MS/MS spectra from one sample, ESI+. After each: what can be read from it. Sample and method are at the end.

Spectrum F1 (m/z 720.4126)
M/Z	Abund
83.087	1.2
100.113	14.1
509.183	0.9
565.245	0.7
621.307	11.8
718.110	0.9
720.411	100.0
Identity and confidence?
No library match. No confident formula. Low-mass fragments fit 100.113 C6H14N+, 83.087 C6H11+. Eluted at 4.7 min.

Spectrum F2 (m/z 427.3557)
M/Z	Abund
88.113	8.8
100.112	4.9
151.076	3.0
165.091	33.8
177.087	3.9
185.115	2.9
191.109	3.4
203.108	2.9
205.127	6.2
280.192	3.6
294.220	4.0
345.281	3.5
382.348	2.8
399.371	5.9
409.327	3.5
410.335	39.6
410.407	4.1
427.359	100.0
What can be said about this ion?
Tentative composition C29H47O2+. This scan alone may not settle the call. Eluted at 4.9 min.

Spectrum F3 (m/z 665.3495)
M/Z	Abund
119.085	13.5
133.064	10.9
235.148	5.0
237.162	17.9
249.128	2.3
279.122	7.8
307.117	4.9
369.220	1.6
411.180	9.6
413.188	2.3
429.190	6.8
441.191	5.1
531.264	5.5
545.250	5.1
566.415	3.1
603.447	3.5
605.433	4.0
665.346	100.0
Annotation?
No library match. No confident formula. Eluted at 4.3 min.

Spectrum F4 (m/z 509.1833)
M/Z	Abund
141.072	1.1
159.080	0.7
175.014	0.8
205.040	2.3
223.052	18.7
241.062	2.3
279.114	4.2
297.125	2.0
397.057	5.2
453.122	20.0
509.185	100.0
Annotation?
Likely metal adduct ion. Confidence 0.66. Eluted at 4.7 min.

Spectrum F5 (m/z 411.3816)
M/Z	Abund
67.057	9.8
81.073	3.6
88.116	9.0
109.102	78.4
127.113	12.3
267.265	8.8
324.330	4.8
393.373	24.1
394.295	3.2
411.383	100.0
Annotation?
Tentative composition C26H51O3+. This scan alone may not settle the call. Confidence 0.78. Eluted at 4.5 min.
Peak assignments: 109.102 C8H13+; 127.113 C8H15O+; 393.373 C26H49O2+; 411.383 C26H51O3+ (precursor)
Candidates for C26H50O3 [M+H]+, with the chance of each: 4-(oxolan-2-yl)butan-2-yl octadecanoate, CCCCCCCCCCCCCCCCCC(=O)OC(C)CCC1CCCO1 (9%); octyl (Z,12R)-12-hydroxyoctadec-9-enoate, CCCCCCCCOC(=O)CCCCCCCC=CCC(O)CCCCCC (6%); other (85%)

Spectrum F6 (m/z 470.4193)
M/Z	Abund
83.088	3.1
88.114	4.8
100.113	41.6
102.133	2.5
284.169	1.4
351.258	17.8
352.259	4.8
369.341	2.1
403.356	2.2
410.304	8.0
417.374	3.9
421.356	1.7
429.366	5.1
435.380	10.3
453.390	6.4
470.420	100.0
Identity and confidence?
Composition C28H56NO4+; not identified further. This scan alone may not settle the call. Eluted at 4.2 min.

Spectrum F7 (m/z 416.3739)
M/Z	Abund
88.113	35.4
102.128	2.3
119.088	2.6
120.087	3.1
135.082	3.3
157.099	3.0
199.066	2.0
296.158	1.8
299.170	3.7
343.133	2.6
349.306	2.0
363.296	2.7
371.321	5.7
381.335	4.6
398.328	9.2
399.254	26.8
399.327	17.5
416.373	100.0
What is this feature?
Tentative composition C24H50NO4+. This scan alone may not settle the call. Eluted at 4.2 min.

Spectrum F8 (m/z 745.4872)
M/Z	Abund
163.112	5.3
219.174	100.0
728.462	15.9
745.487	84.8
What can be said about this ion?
[M+NH4]+ of C44H61N3O6; best candidate, uncertain: CC(C)(C)c1cc(Cn2c(=O)n(Cc3cc(C(C)(C)C)c(O)c(C(C)(C)C)c3)c(=O)n(Cc3cc(C(C)(C)C)c(O)c(C(C)(C)C)c3)c2=O)ccc1O. Confidence 0.67. Eluted at 4.2 min.
Peak assignments: 163.112 C11H15O+; 219.174 C15H23O+; 728.462 C44H62N3O6+; 745.487 C44H65N4O6+ (precursor)
Candidates for C44H61N3O6 [M+NH4]+, with the chance of each: CC(C)(C)c1cc(Cn2c(=O)n(Cc3cc(C(C)(C)C)c(O)c(C(C)(C)C)c3)c(=O)n(Cc3cc(C(C)(C)C)c(O)c(C(C)(C)C)c3)c2=O)ccc1O (67%); other (33%)

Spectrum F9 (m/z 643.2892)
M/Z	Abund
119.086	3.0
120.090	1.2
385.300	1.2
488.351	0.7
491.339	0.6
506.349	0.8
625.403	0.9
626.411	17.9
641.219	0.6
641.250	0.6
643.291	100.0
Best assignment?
Composition C33H50NaO7P2+; not identified further. This ion alone may not settle the call. Eluted at 4.6 min.

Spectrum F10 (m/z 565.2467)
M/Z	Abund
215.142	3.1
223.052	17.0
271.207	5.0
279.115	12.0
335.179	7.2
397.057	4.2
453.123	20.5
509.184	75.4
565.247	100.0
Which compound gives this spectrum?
Tentative composition C29H43O7P2+. Confidence 0.58. Eluted at 4.7 min.
Peak assignments: 215.142 C15H19O+; 223.052 C11H12O3P+; 271.207 C19H27O+; 453.123 C21H27O7P2+; 509.184 C25H35O7P2+; 565.247 C29H43O7P2+ (precursor)

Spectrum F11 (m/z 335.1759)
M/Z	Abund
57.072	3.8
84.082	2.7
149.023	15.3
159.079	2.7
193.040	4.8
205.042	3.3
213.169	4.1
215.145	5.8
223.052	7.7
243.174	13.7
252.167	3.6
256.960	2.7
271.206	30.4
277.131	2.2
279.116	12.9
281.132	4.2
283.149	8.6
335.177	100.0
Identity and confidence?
Tentative composition C19H28O3P+. May be an in-source fragment. Eluted at 4.6 min.

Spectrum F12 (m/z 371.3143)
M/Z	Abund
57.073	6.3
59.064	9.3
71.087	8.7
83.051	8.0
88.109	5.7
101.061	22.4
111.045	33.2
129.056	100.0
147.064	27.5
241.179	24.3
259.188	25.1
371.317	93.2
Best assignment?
Composition C22H43O4+; not identified further. This scan alone may not settle the call. Eluted at 4.2 min.

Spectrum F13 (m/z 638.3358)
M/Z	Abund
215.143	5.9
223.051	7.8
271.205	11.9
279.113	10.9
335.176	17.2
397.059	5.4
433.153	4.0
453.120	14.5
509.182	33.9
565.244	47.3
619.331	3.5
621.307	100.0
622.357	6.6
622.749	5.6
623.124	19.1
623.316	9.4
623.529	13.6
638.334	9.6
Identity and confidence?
Tentative composition C33H54NO7P2+. Confidence 0.59. Eluted at 4.7 min.
Peak assignments: 215.143 C15H19O+; 271.205 C19H27O+; 397.059 C17H19O7P2+; 433.153 C19H31O7P2+; 453.120 C21H27O7P2+; 509.182 C25H35O7P2+; 621.307 C33H51O7P2+; 638.334 C33H54NO7P2+ (precursor)
Candidates for C33H50O7P2 [M+NH4]+, with the chance of each: CC(C)(C)c1ccc(OP2OCC3(CO2)COP(=O)(Oc2ccc(C(C)(C)C)cc2C(C)(C)C)OC3)c(C(C)(C)C)c1 (39%); other (61%)

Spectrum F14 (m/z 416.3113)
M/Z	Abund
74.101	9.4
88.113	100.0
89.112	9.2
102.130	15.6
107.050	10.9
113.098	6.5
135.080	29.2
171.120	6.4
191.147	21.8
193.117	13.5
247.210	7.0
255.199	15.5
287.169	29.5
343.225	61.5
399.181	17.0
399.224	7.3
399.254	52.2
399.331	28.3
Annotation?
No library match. No confident formula. Low-mass fragments fit 107.050 C7H7O+, 88.113 C5H14N+. Eluted at 4.3 min.

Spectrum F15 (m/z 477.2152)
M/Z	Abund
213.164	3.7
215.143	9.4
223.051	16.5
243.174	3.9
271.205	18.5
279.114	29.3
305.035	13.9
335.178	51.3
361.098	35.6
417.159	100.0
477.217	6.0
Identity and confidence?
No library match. Candidate ion formulas, none certain: C29H34O4P+ (score 0.64, explains 98%). The first would be C29H33O4P as [M+H]+. Assuming C29H34O4P+: assigned ions: 417.159 C26H26O3P+, 361.098 C22H18O3P+, 305.035 C18H10O3P+, 279.114 C15H20O3P+, 271.205 C19H27O+, 223.051 C11H12O3P+, 215.143 C15H19O+. Eluted at 4.6 min.

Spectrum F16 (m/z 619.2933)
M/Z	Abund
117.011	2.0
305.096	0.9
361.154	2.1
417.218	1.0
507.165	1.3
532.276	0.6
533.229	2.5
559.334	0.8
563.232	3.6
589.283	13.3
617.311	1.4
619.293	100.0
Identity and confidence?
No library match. No confident formula. Neutral losses: CH2O to 589.283, C4H8 to 563.232. Eluted at 4.3 min.

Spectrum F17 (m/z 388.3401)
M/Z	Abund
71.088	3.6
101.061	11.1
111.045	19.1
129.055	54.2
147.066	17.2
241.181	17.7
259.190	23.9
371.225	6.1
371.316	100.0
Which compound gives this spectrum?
[M+NH4]+ of C22H42O4, probably Di(2-ethylhexyl) adipate, CCCCC(CC)COC(=O)CCCCC(=O)OCC(CC)CCCC. Class: Fatty Acyls. Confidence 0.85. Eluted at 4.2 min.
Peak assignments: 101.061 C5H9O2+; 111.045 C6H7O2+; 129.055 C6H9O3+; 147.066 C6H11O4+; 259.190 C14H27O4+; 371.316 C22H43O4+
Candidates for C22H42O4 [M+NH4]+, with the chance of each: Di(2-ethylhexyl) adipate, CCCCC(CC)COC(=O)CCCCC(=O)OCC(CC)CCCC (85%); Dioctyl adipate, CCCCCCCCOC(=O)CCCCC(=O)OCCCCCCCC (7%); other (8%)

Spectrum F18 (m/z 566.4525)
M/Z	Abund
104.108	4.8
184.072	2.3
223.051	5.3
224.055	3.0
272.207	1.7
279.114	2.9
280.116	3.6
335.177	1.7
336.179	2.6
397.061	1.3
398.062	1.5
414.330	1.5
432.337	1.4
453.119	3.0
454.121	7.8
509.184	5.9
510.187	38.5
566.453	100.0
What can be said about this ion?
Tentative composition C30H65NO6P+. Eluted at 4.6 min.

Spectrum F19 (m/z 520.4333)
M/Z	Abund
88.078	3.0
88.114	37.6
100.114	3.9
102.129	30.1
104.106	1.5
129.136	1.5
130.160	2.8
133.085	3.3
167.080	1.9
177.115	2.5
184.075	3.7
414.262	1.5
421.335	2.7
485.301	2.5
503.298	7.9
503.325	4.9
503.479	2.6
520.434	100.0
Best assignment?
Tentative composition C30H59NNaO4+. This ion alone may not settle the call. Eluted at 4.9 min.

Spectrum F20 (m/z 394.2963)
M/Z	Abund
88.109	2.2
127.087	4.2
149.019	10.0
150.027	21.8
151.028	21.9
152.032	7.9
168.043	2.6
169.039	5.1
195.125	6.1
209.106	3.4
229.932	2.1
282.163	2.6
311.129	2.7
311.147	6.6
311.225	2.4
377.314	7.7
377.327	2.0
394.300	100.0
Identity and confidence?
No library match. No confident formula. Low-mass fragments fit 127.087 C6H11N2O+. Eluted at 4.2 min.

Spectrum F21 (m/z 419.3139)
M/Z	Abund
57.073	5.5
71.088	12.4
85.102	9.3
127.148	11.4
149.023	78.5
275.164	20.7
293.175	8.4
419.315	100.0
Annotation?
[M+H]+ of C26H42O4; probably Diisononyl phthalate, CC(C)CCCCCCOC(=O)c1ccccc1C(=O)OCCCCCCC(C)C or a near isomer. Confidence 0.76. Eluted at 4.9 min.
Peak assignments: 85.102 C6H13+; 127.148 C9H19+; 149.023 C8H5O3+; 275.164 C17H23O3+; 293.175 C17H25O4+; 419.315 C26H43O4+ (precursor)
Candidates for C26H42O4 [M+H]+, with the chance of each: Diisononyl phthalate, CC(C)CCCCCCOC(=O)c1ccccc1C(=O)OCCCCCCC(C)C (76%); Bis(3,5,5-trimethylhexyl) phthalate, CC(CCOC(=O)c1ccccc1C(=O)OCCC(C)CC(C)(C)C)CC(C)(C)C (8%); other (16%)

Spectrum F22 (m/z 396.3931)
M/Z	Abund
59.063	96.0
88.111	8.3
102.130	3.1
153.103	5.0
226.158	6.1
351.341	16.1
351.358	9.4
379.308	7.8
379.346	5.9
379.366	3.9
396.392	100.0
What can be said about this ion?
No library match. No confident formula. Low-mass fragments fit 153.103 C8H13N2O+, 88.111 C5H14N+. Eluted at 4.5 min.

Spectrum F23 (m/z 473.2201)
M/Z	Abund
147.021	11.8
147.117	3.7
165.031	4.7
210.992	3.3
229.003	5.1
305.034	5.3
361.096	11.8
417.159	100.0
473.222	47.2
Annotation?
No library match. Candidate ion formulas, none certain: C23H39O6P2+ (score 0.24, explains 100%). Neutral losses: C4H8 to 417.159. Eluted at 4.5 min.

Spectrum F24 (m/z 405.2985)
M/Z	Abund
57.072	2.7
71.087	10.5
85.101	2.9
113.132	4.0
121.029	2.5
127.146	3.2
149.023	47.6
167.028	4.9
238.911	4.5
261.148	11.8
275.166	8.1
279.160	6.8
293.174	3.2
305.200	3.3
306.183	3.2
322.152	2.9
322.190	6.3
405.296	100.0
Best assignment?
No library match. Candidate ion formulas, none certain: C25H41O4+ (score 0.43, explains 57%). Low-mass fragments fit 113.132 C8H17+, 85.101 C6H13+. Eluted at 4.3 min.

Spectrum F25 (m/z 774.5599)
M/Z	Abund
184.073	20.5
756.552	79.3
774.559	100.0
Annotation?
Probably PC 34:2;O, C42H80NO9P, as [M+H]+. Confidence 0.75. Eluted at 4.4 min.
Peak assignments: 184.073 C5H15NO4P+; 756.552 C42H79NO8P+; 774.559 C42H81NO9P+ (precursor)

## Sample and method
Species: Homo sapiens
Treatment: rest
Clinical group: scleroderma, low risk of PAH
Material: plasma
Method: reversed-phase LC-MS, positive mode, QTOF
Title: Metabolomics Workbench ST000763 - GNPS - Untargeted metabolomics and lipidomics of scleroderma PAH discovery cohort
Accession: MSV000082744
